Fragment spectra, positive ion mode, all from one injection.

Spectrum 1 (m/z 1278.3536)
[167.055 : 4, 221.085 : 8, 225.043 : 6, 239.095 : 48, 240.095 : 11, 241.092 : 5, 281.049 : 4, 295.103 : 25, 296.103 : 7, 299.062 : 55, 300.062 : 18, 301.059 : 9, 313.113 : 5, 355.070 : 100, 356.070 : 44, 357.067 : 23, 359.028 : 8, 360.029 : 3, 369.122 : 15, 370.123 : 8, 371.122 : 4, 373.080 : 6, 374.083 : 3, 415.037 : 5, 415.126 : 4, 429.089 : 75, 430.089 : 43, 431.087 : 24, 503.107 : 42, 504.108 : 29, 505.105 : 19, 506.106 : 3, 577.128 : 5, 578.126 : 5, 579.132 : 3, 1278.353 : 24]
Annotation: Likely siloxane background ion. Eluted at 15.4 min.

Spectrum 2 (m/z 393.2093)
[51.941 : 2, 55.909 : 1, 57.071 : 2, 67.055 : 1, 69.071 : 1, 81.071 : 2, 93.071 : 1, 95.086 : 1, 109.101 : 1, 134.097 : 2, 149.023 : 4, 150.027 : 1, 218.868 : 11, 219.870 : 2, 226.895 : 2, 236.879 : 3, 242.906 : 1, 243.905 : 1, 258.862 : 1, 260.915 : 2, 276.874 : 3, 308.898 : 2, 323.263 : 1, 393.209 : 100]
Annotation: By mass alone: 95.086 C7H11+, 93.071 C7H9+, 81.071 C6H9+, 67.055 C5H7+. Formula: undetermined. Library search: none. Eluted at 16.4 min.

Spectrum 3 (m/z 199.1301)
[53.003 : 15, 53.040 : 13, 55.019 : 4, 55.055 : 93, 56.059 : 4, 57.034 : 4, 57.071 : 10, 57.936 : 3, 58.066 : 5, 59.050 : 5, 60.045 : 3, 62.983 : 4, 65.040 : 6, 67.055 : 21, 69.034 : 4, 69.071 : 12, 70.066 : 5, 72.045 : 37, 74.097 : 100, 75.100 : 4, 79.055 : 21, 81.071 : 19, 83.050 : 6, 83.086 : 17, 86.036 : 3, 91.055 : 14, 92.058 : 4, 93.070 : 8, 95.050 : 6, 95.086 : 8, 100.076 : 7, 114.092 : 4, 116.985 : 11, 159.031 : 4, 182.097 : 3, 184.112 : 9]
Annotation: Peaks explained: 83.086 C6H11+, 81.071 C6H9+, 79.055 C6H7+, 67.055 C5H7+, 55.055 C4H7+, 53.040 C4H5+. Tentative composition C9H20NaO3+. Eluted at 16.3 min.

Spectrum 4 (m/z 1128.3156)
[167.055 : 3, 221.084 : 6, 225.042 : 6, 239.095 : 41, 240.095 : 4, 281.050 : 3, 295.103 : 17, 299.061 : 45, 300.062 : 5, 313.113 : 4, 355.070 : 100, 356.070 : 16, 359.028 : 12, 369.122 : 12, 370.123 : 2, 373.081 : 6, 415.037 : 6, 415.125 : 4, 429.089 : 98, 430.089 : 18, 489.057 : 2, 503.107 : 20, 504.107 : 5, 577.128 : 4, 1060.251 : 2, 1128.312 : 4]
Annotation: Likely siloxane background ion. Eluted at 14.8 min.

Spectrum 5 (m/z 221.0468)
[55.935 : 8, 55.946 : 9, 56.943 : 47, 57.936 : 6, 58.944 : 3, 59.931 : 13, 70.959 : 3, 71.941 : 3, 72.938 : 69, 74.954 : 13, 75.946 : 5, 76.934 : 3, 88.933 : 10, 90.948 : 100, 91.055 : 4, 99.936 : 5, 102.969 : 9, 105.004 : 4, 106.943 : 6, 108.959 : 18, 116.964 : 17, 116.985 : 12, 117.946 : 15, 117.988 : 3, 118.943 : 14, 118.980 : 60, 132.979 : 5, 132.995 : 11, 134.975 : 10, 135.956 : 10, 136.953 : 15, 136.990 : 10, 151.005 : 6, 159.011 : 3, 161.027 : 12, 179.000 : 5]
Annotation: Likely inorganic or metal-containing ion. Eluted at 15.6 min.

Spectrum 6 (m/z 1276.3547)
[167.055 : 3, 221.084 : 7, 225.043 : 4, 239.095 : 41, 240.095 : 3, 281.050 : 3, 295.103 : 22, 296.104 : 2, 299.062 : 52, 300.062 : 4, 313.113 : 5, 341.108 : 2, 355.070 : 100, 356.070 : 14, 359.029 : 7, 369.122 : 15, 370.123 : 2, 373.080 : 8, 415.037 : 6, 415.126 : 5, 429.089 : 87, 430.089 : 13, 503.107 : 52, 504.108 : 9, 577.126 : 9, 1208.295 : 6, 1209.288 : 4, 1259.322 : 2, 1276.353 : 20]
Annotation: Likely siloxane background ion. Eluted at 15.3 min.

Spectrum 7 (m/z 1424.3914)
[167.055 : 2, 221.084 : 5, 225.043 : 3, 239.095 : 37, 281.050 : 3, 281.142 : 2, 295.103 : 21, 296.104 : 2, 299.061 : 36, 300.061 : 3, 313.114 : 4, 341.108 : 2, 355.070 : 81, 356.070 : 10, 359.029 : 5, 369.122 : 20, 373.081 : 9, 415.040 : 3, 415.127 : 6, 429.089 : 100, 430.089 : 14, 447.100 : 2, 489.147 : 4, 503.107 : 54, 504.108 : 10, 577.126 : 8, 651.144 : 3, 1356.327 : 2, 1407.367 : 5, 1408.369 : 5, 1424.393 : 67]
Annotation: Likely siloxane background ion. Eluted at 16.0 min.

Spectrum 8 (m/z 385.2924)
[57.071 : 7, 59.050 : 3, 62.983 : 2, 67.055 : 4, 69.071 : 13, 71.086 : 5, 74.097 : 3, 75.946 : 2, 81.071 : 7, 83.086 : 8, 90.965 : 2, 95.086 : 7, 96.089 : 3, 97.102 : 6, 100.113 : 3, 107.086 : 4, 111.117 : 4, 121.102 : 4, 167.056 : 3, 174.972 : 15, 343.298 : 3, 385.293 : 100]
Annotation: By mass alone: 121.102 C9H13+, 97.102 C7H13+, 95.086 C7H11+, 83.086 C6H11+, 81.071 C6H9+, 71.086 C5H11+, 69.071 C5H9+, 67.055 C5H7+. Formula: undetermined. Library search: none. Eluted at 16.5 min.

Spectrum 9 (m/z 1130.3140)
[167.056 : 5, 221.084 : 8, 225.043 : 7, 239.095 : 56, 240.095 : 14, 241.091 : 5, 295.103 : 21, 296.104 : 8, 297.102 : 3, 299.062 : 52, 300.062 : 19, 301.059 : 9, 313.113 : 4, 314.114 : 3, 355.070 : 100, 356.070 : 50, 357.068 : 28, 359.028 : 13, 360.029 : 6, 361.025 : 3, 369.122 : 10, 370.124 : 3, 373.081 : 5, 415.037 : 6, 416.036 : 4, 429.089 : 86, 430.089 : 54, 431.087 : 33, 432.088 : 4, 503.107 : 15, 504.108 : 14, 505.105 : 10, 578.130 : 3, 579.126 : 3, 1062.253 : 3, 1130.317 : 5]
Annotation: Likely siloxane background ion. Eluted at 14.8 min.

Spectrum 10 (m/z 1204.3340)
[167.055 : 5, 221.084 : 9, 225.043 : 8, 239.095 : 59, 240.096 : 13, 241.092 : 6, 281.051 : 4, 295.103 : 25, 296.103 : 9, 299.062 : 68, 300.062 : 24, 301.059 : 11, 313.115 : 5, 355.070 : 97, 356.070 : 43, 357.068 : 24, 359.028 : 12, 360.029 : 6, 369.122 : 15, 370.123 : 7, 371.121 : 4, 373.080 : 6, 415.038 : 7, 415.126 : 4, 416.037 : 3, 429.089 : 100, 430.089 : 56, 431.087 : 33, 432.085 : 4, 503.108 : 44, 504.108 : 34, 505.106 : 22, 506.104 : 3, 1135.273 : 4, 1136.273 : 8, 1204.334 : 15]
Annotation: Likely siloxane background ion. Eluted at 15.0 min.

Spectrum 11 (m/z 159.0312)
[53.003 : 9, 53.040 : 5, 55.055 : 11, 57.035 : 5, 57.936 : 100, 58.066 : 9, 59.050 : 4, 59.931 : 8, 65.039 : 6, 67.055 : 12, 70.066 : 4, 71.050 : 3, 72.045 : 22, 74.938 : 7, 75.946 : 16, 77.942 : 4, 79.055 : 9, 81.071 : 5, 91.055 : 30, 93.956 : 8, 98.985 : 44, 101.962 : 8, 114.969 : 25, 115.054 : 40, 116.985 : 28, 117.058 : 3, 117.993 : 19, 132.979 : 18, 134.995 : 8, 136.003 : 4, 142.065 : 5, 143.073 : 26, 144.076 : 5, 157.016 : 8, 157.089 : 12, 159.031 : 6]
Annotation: Likely nickel adduct ion: NiC6H13O+. Eluted at 16.4 min.

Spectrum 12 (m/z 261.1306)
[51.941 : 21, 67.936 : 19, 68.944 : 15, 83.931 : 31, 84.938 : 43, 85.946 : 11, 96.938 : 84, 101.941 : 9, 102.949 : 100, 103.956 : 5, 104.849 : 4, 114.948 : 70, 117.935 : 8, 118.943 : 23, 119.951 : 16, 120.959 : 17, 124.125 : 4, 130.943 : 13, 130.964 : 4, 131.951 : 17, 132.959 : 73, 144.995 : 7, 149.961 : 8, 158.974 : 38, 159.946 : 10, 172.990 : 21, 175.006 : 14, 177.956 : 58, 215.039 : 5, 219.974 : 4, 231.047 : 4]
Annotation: Likely inorganic or metal-containing ion. Eluted at 16.4 min.

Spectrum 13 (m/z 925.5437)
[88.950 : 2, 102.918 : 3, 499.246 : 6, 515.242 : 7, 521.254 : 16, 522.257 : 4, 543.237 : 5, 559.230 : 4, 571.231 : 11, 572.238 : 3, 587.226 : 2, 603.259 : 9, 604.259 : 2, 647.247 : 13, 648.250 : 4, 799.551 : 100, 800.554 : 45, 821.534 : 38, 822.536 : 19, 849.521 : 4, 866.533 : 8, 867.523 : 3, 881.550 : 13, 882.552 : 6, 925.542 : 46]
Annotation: Tentative composition C55H74N4NaO7+. Eluted at 14.6 min.

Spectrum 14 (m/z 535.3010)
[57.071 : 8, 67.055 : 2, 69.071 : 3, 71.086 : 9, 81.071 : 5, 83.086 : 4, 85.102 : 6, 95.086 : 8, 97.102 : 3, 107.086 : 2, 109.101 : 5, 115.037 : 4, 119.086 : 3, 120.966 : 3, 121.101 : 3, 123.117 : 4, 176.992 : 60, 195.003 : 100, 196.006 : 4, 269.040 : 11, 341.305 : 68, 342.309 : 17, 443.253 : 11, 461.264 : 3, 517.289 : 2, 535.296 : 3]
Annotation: By mass alone: 95.086 C7H11+, 85.102 C6H13+, 71.086 C5H11+. Formula: undetermined. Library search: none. Eluted at 15.2 min.

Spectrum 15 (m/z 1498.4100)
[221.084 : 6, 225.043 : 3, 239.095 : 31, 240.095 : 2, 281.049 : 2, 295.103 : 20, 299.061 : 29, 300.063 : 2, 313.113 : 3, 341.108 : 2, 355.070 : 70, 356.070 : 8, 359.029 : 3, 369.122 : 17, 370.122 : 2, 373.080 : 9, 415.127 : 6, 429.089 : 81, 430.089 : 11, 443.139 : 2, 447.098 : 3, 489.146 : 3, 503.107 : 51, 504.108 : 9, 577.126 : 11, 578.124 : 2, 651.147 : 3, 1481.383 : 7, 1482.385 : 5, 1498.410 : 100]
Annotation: Likely siloxane background ion. Eluted at 16.3 min.

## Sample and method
Species: Desmonostoc muscorum
Mass spectrometer: Q Exactive Focus
Preparation in this study: SPE fractionation with n-hexane, ethyl acetate and methanol; analysed on a Q Exactive Focus.
Method: Q Exactive Focus
Material: cyanobacterial biomass extract
Strain: LEGE 12446
Dataset: Desmonostoc muscorum LEGE 12446
